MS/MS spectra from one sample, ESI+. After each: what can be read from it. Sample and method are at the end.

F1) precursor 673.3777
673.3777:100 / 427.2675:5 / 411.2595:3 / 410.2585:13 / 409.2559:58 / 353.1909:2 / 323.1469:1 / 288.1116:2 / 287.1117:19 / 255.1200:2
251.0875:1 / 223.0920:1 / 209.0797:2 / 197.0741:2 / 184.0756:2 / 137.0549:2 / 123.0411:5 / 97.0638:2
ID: C32H58NaO13+; most likely C32H58O13 as [M+Na]+. No structure assigned. Confidence 0.72. Retention time: 7.7 min.
Fragment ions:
  123.0411: C5H8NaO2+

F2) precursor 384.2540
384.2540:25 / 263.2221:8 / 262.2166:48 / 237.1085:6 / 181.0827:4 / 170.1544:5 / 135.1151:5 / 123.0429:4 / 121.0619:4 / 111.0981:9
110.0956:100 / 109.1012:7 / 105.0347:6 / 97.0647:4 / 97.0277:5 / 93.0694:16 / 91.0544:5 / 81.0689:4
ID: C24H34NO3+; most likely C24H33NO3 as [M+H]+. No structure assigned. Confidence 0.70. Retention time: 7.8 min.
Ranked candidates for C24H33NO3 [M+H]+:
  C=CCCCCCCCC(=O)N1C2CCC1CC(OC(=O)c1ccccc1)C2 (in silico) 0.18
  something else 0.82
Fragment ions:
  384.2540: C24H34NO3+ precursor
  262.2166: C17H28NO+
  170.1544: C10H20NO+
  135.1151: C10H15+
  123.0429: C7H7O2+
  110.0956: C7H12N+
  109.1012: C8H13+
  97.0277: C5H5O2+
  93.0694: C7H9+
  91.0544: C7H7+
  81.0689: C6H9+

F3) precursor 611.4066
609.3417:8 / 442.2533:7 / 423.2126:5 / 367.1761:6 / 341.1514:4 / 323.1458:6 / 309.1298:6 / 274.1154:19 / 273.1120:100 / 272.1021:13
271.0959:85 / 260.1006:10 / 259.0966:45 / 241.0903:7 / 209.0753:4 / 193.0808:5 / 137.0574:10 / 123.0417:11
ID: Tentatively 6'',7''-dihydro-5',5'''-dicapsaicin, COc1cc(CNC(=O)CCCCC=CC(C)C)cc(-c2cc(CNC(=O)CCCCCCC(C)C)cc(OC)c2O)c1O (C36H54N2O6, [M+H]+). Likely class: Benzene and substituted derivatives. Confidence 0.69. Retention time: 7.8 min.
Ranked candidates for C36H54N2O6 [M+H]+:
  6'',7''-dihydro-5',5'''-dicapsaicin, COc1cc(CNC(=O)CCCCC=CC(C)C)cc(-c2cc(CNC(=O)CCCCCCC(C)C)cc(OC)c2O)c1O 0.69
  something else 0.31
Fragment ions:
  442.2533: C26H36NO5+
  423.2126: C26H31O5+
  341.1514: C19H21N2O4+
  323.1458: C17H23O6+
  309.1298: C16H21O6+
  273.1120: C16H17O4+
  271.0959: C16H15O4+
  259.0966: C15H15O4+
  209.0753: C6H13N2O6+
  193.0808: C6H13N2O5+

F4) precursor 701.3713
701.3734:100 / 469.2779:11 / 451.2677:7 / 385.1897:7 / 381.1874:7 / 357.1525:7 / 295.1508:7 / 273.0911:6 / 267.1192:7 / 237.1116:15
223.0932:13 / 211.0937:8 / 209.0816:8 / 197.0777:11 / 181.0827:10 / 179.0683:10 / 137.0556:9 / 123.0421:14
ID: Formula candidates: C33H58NaO14+ (score 0.12, explains 100%). Retention time: 7.8 min.

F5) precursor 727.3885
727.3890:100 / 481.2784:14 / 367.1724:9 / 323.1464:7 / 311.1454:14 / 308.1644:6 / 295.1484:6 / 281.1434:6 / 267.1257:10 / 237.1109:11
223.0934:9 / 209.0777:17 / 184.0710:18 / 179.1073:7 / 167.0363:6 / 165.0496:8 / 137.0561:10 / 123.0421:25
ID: Not annotated. Retention time: 8.0 min.

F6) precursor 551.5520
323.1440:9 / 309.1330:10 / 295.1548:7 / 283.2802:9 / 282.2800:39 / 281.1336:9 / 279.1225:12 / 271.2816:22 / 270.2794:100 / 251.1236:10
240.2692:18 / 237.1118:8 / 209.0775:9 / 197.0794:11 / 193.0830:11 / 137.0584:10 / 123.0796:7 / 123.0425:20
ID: Formula candidates: C35H71N2O2+ (score 0.16, explains 61%). Retention time: 8.5 min.

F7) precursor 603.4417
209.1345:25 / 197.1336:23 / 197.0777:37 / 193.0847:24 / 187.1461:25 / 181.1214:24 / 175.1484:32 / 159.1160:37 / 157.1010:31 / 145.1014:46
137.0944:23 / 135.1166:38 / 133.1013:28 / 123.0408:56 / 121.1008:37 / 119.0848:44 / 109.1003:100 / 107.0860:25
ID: Tentative composition C40H59O4+. Likely class: Prenol lipids. Confidence 0.89. Retention time: 8.7 min.
Fragment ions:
  193.0847: C11H13O3+
  187.1461: C14H19+
  181.1214: C11H17O2+
  175.1484: C13H19+
  159.1160: C12H15+
  157.1010: C12H13+
  145.1014: C11H13+
  137.0944: C9H13O+
  135.1166: C10H15+
  133.1013: C10H13+
  121.1008: C9H13+
  119.0848: C9H11+
  109.1003: C8H13+
  107.0860: C8H11+

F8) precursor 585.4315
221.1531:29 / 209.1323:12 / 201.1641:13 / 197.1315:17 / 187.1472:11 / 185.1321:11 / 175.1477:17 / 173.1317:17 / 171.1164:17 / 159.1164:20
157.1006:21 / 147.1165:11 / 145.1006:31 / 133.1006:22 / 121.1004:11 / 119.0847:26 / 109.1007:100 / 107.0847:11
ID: C40H57O3+; most likely C40H56O3 as [M+H]+. No structure assigned. Likely class: Prenol lipids. Confidence 0.82. Retention time: 9.1 min.
Ranked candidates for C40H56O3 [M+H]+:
  Antheraxanthin, CC(C=CC=C(C)C=CC1=C(C)CC(O)CC1(C)C)=CC=CC=C(C)C=CC=C(C)C=CC12OC1(C)CC(O)CC2(C)C 0.24
  capsanthin, CC(C=CC=C(C)C=CC(=O)C1(C)CC(O)CC1(C)C)=CC=CC=C(C)C=CC=C(C)C=CC1=C(C)CC(O)CC1(C)C 0.21
  CC(=O)CCCC(C)(C)C(=O)C=CC(C)=CC=CC(C)=CC=CC=C(C)C=CC=C(C)C=CC12OC1(C)CCCC2(C)C 0.04
  something else 0.51
Fragment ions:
  221.1531: C14H21O2+
  209.1323: C16H17+
  201.1641: C15H21+
  197.1315: C15H17+
  187.1472: C14H19+
  185.1321: C14H17+
  175.1477: C13H19+
  173.1317: C13H17+
  171.1164: C13H15+
  159.1164: C12H15+
  157.1006: C12H13+
  147.1165: C11H15+
  145.1006: C11H13+
  133.1006: C10H13+
  121.1004: C9H13+
  119.0847: C9H11+
  109.1007: C8H13+
  107.0847: C8H11+

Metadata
Organism listed for the study: Homo sapiens
Mass spectrometer: maXis
Extract: ethanol
Method: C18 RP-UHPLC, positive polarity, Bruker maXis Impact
Material: chili.pepper
Data set: CIAO C18-LC-MS/MS Positive Polarity
Repository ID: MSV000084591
